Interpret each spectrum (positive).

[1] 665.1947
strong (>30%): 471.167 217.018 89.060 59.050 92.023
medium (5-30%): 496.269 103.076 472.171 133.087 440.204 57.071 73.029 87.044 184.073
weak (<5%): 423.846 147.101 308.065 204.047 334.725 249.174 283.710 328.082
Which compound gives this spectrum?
Low-mass fragments fit 133.087 C6H13O3+, 103.076 C5H11O2+, 89.060 C4H9O2+, 87.044 C4H7O2+, 73.029 C3H5O2+, 57.071 C4H9+. Possible markers: 89.060 (polyethylene glycol unit). Retention 188 s.

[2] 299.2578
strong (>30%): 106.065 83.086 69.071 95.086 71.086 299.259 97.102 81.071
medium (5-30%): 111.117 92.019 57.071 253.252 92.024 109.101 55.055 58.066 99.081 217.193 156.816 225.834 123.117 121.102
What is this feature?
Composition C18H35O3+; not identified further. Estimated probability 1.00. Retention 225 s.
Assigned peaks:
  299.259 precursor
  123.117 C9H15+ (loss of C9H20O3)
  121.102 C9H13+ (loss of C9H22O3)
  111.117 C8H15+ (loss of C10H20O3)
  109.101 C8H13+ (loss of C10H22O3)
  99.081 C6H11O+
  97.102 C7H13+
  95.086 C7H11+
  83.086 C6H11+
  81.071 C6H9+
  71.086 C5H11+
  69.071 C5H9+
  57.071 C4H9+
  55.055 C4H7+
Candidates, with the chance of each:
  FA 18:1+1O, CCCCCCCCC1OC1CCCCCCCC(=O)O as [M+H]+, p=0.25
  9,10-Dihydroxystearic acid, CCCCCCCCC(O)C(O)CCCCCCCC(=O)O as [M+H-H2O]+, p=0.05
  other, p=0.70

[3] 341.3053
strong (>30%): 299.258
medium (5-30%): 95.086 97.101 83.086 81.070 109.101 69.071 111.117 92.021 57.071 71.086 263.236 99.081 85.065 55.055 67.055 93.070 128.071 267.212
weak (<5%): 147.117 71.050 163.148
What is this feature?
Likely formula C21H40O3 ([M+H]+, ion C21H41O3+). Estimated probability 0.87. Retention 224 s.
Assigned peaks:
  147.117 C11H15+ (loss of C10H26O3)
  111.117 C8H15+
  109.101 C8H13+
  99.081 C6H11O+
  97.101 C7H13+
  95.086 C7H11+
  93.070 C7H9+
  85.065 C5H9O+
  83.086 C6H11+
  81.070 C6H9+
  71.086 C5H11+
  71.050 C4H7O+
  69.071 C5H9+
  67.055 C5H7+
  57.071 C4H9+
  55.055 C4H7+

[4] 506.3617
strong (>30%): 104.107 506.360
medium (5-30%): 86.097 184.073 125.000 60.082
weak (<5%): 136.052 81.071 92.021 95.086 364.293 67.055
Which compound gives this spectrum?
Probably LPC O-18:2, C26H52NO6P, as [M+H]+. Estimated probability 0.77. Retention 223 s.
Assigned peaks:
  506.360 precursor
  184.073 C5H15NO4P+
  125.000 C2H6O4P+
  104.107 C5H14NO+
  86.097 C5H12N+
  60.082 C3H10N+

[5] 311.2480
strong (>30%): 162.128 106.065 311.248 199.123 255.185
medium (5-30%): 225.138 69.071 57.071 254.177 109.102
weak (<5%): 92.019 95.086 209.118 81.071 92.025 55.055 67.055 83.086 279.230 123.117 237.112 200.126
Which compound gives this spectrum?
Tentatively N-butan-2-yl-4-[[4-(butan-2-ylamino)phenyl]methyl]aniline, CCC(C)Nc1ccc(Cc2ccc(NC(C)CC)cc2)cc1 (C21H30N2, [M+H]+). Estimated probability 0.67. Retention 223 s.
Assigned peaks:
  311.248 precursor
  199.123 C13H15N2+ (loss of C8H16)
  162.128 C11H16N+ (loss of C10H15N)
  109.102 C8H13+
  106.065 C7H8N+
  95.086 C7H11+
  81.071 C6H9+
  69.071 C5H9+
  57.071 C4H9+
Candidates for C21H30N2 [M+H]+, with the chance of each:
  N-butan-2-yl-4-[[4-(butan-2-ylamino)phenyl]methyl]aniline, CCC(C)Nc1ccc(Cc2ccc(NC(C)CC)cc2)cc1, p=0.67
  4-[(4-amino-3-butan-2-ylphenyl)methyl]-2-butan-2-ylaniline, CCC(C)c1cc(Cc2ccc(N)c(C(C)CC)c2)ccc1N, p=0.04
  other, p=0.29

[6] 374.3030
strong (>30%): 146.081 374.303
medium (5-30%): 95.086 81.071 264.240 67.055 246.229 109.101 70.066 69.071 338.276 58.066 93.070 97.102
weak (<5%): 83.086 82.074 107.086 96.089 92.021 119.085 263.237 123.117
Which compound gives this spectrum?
Ion formula probably C22H41NNaO2+. Another ion of the same compound would help confirm this. Retention 279 s.

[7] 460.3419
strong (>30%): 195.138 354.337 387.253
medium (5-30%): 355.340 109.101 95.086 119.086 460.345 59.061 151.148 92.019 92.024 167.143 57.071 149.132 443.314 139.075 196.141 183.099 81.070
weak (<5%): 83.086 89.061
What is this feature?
Likely formula C28H42O4 ([M+NH4]+, ion C28H46NO4+). Estimated probability 0.78. Retention 287 s.
Assigned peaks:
  460.345 precursor
  195.138 C12H19O2+
  167.143 C11H19O+
  151.148 C11H19+
  139.075 C8H11O2+
  119.086 C9H11+
  109.101 C8H13+
  95.086 C7H11+
  83.086 C6H11+
  81.070 C6H9+
  57.071 C4H9+

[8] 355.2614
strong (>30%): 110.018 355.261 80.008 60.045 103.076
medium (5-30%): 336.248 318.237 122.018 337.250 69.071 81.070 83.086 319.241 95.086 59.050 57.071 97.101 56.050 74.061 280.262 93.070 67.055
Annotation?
Low-mass fragments fit 103.076 C5H11O2+, 97.101 C7H13+, 95.086 C7H11+, 93.070 C7H9+, 83.086 C6H11+, 81.070 C6H9+, 74.061 C3H8NO+, 69.071 C5H9+, 67.055 C5H7+. Retention 226 s.

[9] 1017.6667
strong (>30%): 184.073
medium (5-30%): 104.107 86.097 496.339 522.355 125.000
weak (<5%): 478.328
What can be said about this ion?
Low-mass fragments fit 104.107 C5H14NO+, 86.097 C5H12N+. Possible markers: 104.107 (choline). Retention 234 s.

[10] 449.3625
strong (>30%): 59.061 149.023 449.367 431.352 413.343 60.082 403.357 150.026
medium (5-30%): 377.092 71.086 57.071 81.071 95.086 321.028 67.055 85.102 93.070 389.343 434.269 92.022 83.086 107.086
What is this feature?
Ion formula probably C28H49O4+. Estimated probability 0.53. Retention 270 s.
Assigned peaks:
  449.367 precursor
  413.343 C28H45O2+ (loss of 2 H2O)
  403.357 C27H47O2+ (loss of CH2O2)
  389.343 C26H45O2+ (loss of C2H4O2)
  149.023 C8H5O3+
  107.086 C8H11+
  95.086 C7H11+
  93.070 C7H9+
  85.102 C6H13+
  83.086 C6H11+
  81.071 C6H9+
  71.086 C5H11+
  67.055 C5H7+
  57.071 C4H9+

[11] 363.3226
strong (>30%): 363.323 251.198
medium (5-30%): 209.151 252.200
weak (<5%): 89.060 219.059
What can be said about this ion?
Tentative formulas, best first: C19H43N2O4+ 0.09. Retention 244 s.

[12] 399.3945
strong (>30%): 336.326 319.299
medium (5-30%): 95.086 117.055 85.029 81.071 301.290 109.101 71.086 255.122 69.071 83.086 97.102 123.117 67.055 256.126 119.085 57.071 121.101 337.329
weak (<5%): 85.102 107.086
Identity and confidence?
Low-mass fragments fit 123.117 C9H15+, 121.101 C9H13+, 119.085 C9H11+, 117.055 C5H9O3+, 109.101 C8H13+, 97.102 C7H13+, 95.086 C7H11+, 85.029 C4H5O2+, 83.086 C6H11+, 81.071 C6H9+, 71.086 C5H11+, 69.071 C5H9+, 67.055 C5H7+. Retention 249 s.

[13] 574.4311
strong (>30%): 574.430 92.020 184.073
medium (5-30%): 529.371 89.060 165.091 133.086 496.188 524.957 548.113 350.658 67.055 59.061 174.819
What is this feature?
Low-mass fragments fit 89.060 C4H9O2+, 59.061 C2H7N2+. Possible markers: 89.060 (polyethylene glycol unit). Retention 204 s.

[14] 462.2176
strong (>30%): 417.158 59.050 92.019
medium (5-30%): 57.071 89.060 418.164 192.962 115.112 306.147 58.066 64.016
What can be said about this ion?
Low-mass fragments fit 115.112 C7H15O+, 89.060 C4H9O2+, 58.066 C3H8N+. Retention 188 s.

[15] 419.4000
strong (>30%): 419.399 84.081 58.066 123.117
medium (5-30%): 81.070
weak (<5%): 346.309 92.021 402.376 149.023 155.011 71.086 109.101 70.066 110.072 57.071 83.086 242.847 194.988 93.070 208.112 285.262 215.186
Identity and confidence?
Ion formula probably C27H51N2O+. Estimated probability 0.70. Retention 224 s.
Assigned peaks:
  419.399 precursor
  123.117 C9H15+
  84.081 C5H10N+
  81.070 C6H9+
  58.066 C3H8N+
Candidates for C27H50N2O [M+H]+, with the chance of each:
  CCCCCC=CCC=CCCCCCCCC(=O)NC1CC(C)(C)NC(C)(C)C1 (in silico), p=0.16
  other, p=0.84

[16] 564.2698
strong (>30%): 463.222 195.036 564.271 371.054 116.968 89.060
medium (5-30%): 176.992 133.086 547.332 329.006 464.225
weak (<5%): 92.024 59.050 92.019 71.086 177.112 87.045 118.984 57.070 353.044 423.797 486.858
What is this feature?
Low-mass fragments fit 133.086 C6H13O3+, 89.060 C4H9O2+. Possible markers: 89.060 (polyethylene glycol unit). Retention 251 s.

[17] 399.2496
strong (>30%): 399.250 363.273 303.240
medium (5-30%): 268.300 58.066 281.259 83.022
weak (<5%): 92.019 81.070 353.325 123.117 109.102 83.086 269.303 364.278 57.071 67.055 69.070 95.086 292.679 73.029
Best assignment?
Losses from the precursor: HCl to 363.273. Low-mass fragments fit 123.117 C9H15+, 109.102 C8H13+, 81.070 C6H9+. Retention 261 s.

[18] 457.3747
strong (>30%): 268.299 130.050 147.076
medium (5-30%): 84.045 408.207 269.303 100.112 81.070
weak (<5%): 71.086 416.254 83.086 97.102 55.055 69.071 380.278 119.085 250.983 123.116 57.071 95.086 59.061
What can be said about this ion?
Low-mass fragments fit 130.050 C5H8NO3+, 100.112 C6H14N+, 84.045 C4H6NO+, 81.070 C6H9+. Possible markers: 84.045 (glutamate or glutamine fragment). Retention 275 s.

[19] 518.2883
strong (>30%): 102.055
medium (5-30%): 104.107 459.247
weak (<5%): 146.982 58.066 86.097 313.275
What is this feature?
Low-mass fragments fit 104.107 C5H14NO+, 102.055 C4H8NO2+. Possible markers: 104.107 (choline). Retention 262 s.

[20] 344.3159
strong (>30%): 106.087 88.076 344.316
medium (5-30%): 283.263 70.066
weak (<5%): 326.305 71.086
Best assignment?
[M+H]+ of C20H41NO3; probably N,N-bis(2-hydroxyethyl)hexadecanamide, CCCCCCCCCCCCCCCC(=O)N(CCO)CCO or a near isomer. Estimated probability 0.78. Retention 279 s.
Assigned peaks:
  344.316 precursor
  106.087 C4H12NO2+
  88.076 C4H10NO+
  70.066 C4H8N+
Candidates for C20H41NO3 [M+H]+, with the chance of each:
  N,N-bis(2-hydroxyethyl)hexadecanamide, CCCCCCCCCCCCCCCC(=O)N(CCO)CCO, p=0.78
  other, p=0.22

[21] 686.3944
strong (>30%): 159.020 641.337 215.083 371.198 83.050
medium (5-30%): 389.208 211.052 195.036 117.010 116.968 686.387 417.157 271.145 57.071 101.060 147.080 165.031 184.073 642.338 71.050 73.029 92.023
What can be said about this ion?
Low-mass fragments fit 147.080 C10H11O+, 101.060 C5H9O2+, 83.050 C5H7O+, 73.029 C3H5O2+, 71.050 C4H7O+. Retention 281 s.

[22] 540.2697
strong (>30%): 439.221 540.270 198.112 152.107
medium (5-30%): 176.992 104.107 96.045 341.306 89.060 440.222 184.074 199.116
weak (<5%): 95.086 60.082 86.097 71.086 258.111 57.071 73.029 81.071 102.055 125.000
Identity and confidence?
Low-mass fragments fit 152.107 C9H14NO+, 104.107 C5H14NO+, 96.045 C5H6NO+, 89.060 C4H9O2+. Possible markers: 104.107 (choline). Retention 263 s.

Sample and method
Sample origin: Homo sapiens
Instrument: Q-Exactive MS
Study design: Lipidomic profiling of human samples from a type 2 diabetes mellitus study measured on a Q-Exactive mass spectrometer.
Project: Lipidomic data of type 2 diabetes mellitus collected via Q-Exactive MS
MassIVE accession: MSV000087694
